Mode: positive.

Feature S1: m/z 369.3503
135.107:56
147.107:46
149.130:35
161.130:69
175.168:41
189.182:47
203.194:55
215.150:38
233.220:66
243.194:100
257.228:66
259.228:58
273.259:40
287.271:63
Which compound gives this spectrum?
Best ion formula, uncertain: C27H45+. This scan alone may not settle the call. Much of the strong signal is not assigned to this ion. tR 28.9 min.

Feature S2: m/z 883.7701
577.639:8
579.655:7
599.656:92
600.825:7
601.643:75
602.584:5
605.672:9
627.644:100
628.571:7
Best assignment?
Ion formula C55H104NaO6+; adduct and structure open. This scan alone may not settle the call. tR 28.8 min.

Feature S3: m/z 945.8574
95.085:38 (C7H11+)
109.101:48 (C8H13+)
121.101:36 (C9H13+)
265.251:37 (C18H33O+)
601.525:39
604.535:52
623.499:79 (C36H67N2O6+)
641.544:37 (C37H73N2O6+)
643.566:44 (C42H75O4+)
645.582:77 (C42H77O4+)
646.580:100
648.596:41
663.530:69 (C39H71N2O6+)
665.550:37
What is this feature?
Best ion formula, uncertain: C59H113N2O6+. Another ion of the same compound would help confirm this. tR 29.0 min.

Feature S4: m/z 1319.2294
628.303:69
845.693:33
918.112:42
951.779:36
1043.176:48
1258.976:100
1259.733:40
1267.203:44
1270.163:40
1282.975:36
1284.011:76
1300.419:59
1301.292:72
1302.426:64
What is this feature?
Ion formula C90H160NO4+; adduct and structure open. Another ion of the same compound would help confirm this. tR 29.3 min.

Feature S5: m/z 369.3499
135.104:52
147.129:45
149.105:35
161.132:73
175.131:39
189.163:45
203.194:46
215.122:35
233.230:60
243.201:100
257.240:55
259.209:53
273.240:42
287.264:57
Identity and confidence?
Small ions: 161.132 C12H17+. tR 29.4 min.

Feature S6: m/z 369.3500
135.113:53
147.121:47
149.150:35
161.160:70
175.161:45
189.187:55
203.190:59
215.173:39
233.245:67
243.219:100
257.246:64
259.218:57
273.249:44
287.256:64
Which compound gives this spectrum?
Best ion formula, uncertain: C27H45+. This scan alone may not settle the call. Much of the strong signal is not assigned to this ion. tR 29.3 min.

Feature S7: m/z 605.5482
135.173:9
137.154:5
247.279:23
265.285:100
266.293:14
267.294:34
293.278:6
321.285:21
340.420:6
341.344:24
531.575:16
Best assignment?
Best ion formula, uncertain: C39H73O4+. This scan alone may not settle the call. tR 28.8 min.

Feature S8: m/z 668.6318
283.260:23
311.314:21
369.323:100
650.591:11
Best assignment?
Best ion formula, uncertain: C45H82NO2+. This scan alone may not settle the call. Much of the strong signal is not assigned to this ion. tR 29.3 min.

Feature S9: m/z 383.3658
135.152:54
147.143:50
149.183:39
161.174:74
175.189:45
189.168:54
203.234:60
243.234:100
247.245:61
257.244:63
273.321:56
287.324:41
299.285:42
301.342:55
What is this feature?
Ion formula C28H47+; adduct and structure open. This scan alone may not settle the call. Much of the strong signal is not assigned to this ion. tR 28.9 min.

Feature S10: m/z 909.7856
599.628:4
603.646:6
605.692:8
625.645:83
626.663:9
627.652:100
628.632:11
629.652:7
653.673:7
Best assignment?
Ion formula C57H106NaO6+; adduct and structure open. This scan alone may not settle the call. tR 28.9 min.

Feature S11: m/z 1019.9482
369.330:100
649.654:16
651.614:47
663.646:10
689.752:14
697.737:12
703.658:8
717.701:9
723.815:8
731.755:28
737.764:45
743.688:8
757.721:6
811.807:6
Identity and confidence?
Best ion formula, uncertain: C72H123O2+. This scan alone may not settle the call. Much of the strong signal is not assigned to this ion. tR 29.3 min.

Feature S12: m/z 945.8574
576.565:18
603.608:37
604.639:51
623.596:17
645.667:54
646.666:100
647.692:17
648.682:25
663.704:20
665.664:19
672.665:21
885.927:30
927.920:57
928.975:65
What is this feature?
Best ion formula, uncertain: C59H113N2O6+. Another ion of the same compound would help confirm this. tR 29.0 min.

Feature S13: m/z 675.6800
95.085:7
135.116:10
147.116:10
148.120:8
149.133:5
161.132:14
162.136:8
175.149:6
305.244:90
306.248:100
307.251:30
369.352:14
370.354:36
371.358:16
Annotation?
Small ions: 161.132 C12H17+, 149.133 C11H17+, 147.116 C11H15+, 135.116 C10H15+, 95.085 C7H11+. tR 29.4 min.

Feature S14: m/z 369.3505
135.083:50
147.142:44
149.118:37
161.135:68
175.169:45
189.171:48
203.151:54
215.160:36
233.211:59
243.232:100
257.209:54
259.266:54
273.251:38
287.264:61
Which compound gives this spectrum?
Best ion formula, uncertain: C27H45+. This scan alone may not settle the call. Much of the strong signal is not assigned to this ion. tR 29.1 min.

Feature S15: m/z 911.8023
95.085:2 (C7H11+)
577.519:2 (C37H69O4+)
599.501:3 (C37H68NaO4+)
605.550:18 (C39H73O4+)
606.554:6
607.565:10 (C39H75O4+)
608.569:3
627.532:18 (C39H72NaO4+)
628.536:6
629.547:9
630.552:3
633.581:3 (C41H77O4+)
655.563:3 (C41H76NaO4+)
911.804:100 (precursor)
Best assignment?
Ion C57H108NaO6+, likely [M+Na]+ of C57H108O6; structure open. tR 29.5 min.

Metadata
Species: Homo sapiens
MS platform: LTQ Velos ETD
Material: blood plasma
Method: LC-MS/MS lipidomics, positive mode
Study: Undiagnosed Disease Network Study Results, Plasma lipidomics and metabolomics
